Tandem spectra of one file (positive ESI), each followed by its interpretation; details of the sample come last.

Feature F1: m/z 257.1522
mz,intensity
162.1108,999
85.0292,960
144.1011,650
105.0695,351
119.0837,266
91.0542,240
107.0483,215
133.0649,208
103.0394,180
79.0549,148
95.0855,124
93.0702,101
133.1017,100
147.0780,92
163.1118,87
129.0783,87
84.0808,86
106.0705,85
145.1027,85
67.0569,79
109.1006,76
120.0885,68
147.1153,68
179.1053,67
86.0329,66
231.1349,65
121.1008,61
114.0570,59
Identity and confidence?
Fragments with one fitting formula: 147.1153 C11H15+, 121.1008 C9H13+, 109.1006 C8H13+, 105.0695 C8H9+, 95.0855 C7H11+, 93.0702 C7H9+, 91.0542 C7H7+, 84.0808 C5H10N+. Often a marker: 91.0542 (benzyl or tropylium); isomers are possible. Eluted at 4.6 min.

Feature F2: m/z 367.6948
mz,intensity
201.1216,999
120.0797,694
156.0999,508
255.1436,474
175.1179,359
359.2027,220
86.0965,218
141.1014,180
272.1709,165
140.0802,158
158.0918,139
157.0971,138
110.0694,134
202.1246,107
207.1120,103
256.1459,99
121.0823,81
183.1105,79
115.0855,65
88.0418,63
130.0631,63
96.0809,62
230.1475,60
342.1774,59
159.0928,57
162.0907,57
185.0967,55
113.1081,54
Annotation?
Fragments with one fitting formula: 140.0802 C6H10N3O+, 120.0797 C8H10N+, 115.0855 C5H11N2O+, 96.0809 C6H10N+, 86.0965 C5H12N+. Often a marker: 120.0797 (phenylalanine immonium), 86.0965 (leucine or isoleucine immonium); isomers are possible. Eluted at 3.0 min.

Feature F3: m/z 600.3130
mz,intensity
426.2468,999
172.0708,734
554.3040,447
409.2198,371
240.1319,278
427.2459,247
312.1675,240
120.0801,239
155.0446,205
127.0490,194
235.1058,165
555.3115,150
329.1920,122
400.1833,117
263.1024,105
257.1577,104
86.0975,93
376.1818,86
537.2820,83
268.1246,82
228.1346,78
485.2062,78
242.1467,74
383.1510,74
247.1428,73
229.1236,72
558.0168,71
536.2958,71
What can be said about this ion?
Precursor loses CH2O2 to 554.3040. Fragments with one fitting formula: 127.0490 C5H7N2O2+, 120.0801 C8H10N+. Often a marker: 120.0801 (phenylalanine immonium); isomers are possible. Eluted at 3.3 min.

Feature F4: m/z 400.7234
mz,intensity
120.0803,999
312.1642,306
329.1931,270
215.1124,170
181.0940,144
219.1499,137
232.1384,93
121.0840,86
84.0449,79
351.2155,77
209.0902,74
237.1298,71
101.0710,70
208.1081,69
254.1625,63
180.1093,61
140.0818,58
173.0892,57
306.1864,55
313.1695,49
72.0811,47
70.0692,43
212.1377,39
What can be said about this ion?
Fragments with one fitting formula: 120.0803 C8H10N+, 101.0710 C4H9N2O+. Often a marker: 120.0803 (phenylalanine immonium); isomers are possible. Eluted at 2.6 min.

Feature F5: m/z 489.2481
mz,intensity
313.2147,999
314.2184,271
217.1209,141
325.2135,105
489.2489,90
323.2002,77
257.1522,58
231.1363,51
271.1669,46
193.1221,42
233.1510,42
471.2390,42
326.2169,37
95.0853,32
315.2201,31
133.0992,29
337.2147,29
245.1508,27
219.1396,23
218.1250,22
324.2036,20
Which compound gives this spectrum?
Ion formula probably C27H37O8+. Confidence 0.77. Eluted at 5.4 min.
Annotated peaks: 489.2489 C27H37O8+ (precursor) | 325.2135 C22H29O2+ | 323.2002 C22H27O2+ | 313.2147 C21H29O2+ | 271.1669 C18H23O2+ | 257.1522 C17H21O2+ | 233.1510 C15H21O2+ | 231.1363 C15H19O2+ | 217.1209 C14H17O2+ | 193.1221 C12H17O2+

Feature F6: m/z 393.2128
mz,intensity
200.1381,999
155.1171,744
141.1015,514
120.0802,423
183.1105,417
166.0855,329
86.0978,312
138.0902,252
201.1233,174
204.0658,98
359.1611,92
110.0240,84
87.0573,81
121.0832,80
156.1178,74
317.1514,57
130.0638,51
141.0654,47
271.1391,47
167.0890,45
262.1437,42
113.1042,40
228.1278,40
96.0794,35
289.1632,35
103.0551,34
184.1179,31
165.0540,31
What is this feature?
Tentatively Asn-Leu-Phe, CC(C)CC(NC(=O)C(N)CC(N)=O)C(=O)NC(Cc1ccccc1)C(=O)O or a related isomer (C19H28N4O5, [M+H]+). Likely class: Polypeptides. Confidence 0.52. Eluted at 3.3 min.
Annotated peaks: 271.1391 C11H19N4O4+ | 201.1233 C12H15N3+• | 200.1381 C9H18N3O2+ | 183.1105 C9H15N2O2+ | 166.0855 C9H12NO2+ | 155.1171 C8H15N2O+ | 141.1015 C7H13N2O+ | 141.0654 C6H9N2O2+ | 138.0902 C8H12NO+ | 130.0638 C9H8N+ | 120.0802 C8H10N+ | 110.0240 C5H4NO2+
Possible structures for C19H28N4O5 [M+H]+ (probability): 6% Asn-Ile-Phe, CCC(C)C(NC(=O)C(N)CC(N)=O)C(=O)NC(Cc1ccccc1)C(=O)O | 5% Asn-Leu-Phe, CC(C)CC(NC(=O)C(N)CC(N)=O)C(=O)NC(Cc1ccccc1)C(=O)O | 89% none of these

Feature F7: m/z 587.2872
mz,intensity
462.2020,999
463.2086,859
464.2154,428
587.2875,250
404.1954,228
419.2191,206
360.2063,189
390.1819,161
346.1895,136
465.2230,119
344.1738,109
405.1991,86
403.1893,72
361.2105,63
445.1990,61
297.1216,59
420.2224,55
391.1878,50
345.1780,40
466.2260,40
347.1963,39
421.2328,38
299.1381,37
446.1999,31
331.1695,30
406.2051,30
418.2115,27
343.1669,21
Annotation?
Ion formula probably C33H39N4O6+. Likely class: Tetrapyrroles and derivatives. Confidence 0.74. Eluted at 4.7 min.
Annotated peaks: 587.2875 C33H39N4O6+ (precursor) | 463.2086 C28H31O6+ | 445.1990 C28H29O5+ | 403.1893 C26H27O4+ | 390.1819 C28H24NO+ | 346.1895 C22H24N3O+ | 344.1738 C22H22N3O+ | 297.1216 C17H17N2O3+
Possible structures for C33H38N4O6 [M+H]+ (probability): 10% C=CC1=C(C)C(=O)NC1=CC1=NC(=Cc2[nH]c(CC3NC(=O)C(CC)=C3C)c(C)c2CCC(=O)O)C(CCC(=O)O)=C1C (in silico) | 90% none of these

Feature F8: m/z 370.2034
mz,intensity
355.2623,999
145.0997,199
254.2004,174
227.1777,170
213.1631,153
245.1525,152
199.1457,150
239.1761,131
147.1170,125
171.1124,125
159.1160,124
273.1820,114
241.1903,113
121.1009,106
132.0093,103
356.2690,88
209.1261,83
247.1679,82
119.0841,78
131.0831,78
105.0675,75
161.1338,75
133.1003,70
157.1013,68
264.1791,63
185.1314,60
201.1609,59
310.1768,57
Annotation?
Ion formula C19H32NO4S+; adduct and structure open. This scan alone may not settle the call. Eluted at 5.3 min.

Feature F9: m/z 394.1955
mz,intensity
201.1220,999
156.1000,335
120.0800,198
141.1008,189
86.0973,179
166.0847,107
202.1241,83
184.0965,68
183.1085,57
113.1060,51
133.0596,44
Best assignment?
Tentatively Asp-Ile-Phe, CCC(C)C(NC(=O)C(N)CC(=O)O)C(=O)NC(Cc1ccccc1)C(=O)O or a related isomer (C19H27N3O6, [M+H]+). Confidence 0.51. Eluted at 3.3 min.
Annotated peaks: 201.1220 C9H17N2O3+ | 184.0965 C9H14NO3+ | 166.0847 C9H12NO2+ | 156.1000 C8H14NO2+ | 141.1008 C7H13N2O+ | 133.0596 C4H9N2O3+ | 120.0800 C8H10N+ | 113.1060 C6H13N2+
Possible structures for C19H27N3O6 [M+H]+ (probability): 51% Asp-Ile-Phe, CCC(C)C(NC(=O)C(N)CC(=O)O)C(=O)NC(Cc1ccccc1)C(=O)O | 7% Asp-Leu-Phe, CC(C)CC(NC(=O)C(N)CC(=O)O)C(=O)NC(Cc1ccccc1)C(=O)O | 42% none of these

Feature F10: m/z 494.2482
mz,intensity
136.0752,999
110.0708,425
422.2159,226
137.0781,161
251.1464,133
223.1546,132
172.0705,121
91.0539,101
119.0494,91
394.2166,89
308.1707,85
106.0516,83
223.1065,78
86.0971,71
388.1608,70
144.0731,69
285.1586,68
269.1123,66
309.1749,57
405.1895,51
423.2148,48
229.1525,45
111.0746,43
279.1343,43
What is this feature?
Fragments with one fitting formula: 136.0752 C8H10NO+, 91.0539 C7H7+. Often a marker: 136.0752 (tyrosine immonium); isomers are possible. Eluted at 3.2 min.

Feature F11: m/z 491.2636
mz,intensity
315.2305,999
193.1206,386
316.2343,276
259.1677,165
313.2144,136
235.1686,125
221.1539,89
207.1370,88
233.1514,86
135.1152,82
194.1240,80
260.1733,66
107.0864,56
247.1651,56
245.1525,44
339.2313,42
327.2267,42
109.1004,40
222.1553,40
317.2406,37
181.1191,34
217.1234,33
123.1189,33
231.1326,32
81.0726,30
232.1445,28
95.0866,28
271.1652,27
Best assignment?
Ion formula probably C27H39O8+. Confidence 0.80. Eluted at 5.6 min.
Annotated peaks: 339.2313 C23H31O2+ | 315.2305 C21H31O2+ | 313.2144 C21H29O2+ | 259.1677 C17H23O2+ | 245.1525 C16H21O2+ | 235.1686 C15H23O2+ | 233.1514 C15H21O2+ | 207.1370 C13H19O2+ | 193.1206 C12H17O2+ | 135.1152 C10H15+ | 109.1004 C8H13+
Possible structures for C27H38O8 [M+H]+ (probability): 25% CCCCCc1cc(OC2OC(C(=O)O)C(O)C(O)C2O)c2c(c1)OC(C)(C)C1CCC(C)=CC21 | 24% C=C(C)C1CCC(C)=CC1c1c(O)cc(CCCCC)cc1OC1OC(C(=O)O)C(O)C(O)C1O | 51% none of these

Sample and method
Organism: Homo sapiens
MS platform: impact
Study design: Fecal samples from patients with Crohn's disease or ulcerative colitis who underwent surgery (ileocolonic resection or colectomy) were profiled by untargeted LC-MS/MS. The design allows comparison of the two inflammatory bowel disease groups.
Treatment: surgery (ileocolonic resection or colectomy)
Clinical group: Crohn's disease
Material: feces
Data set: SEED Grants - IBD Fecal
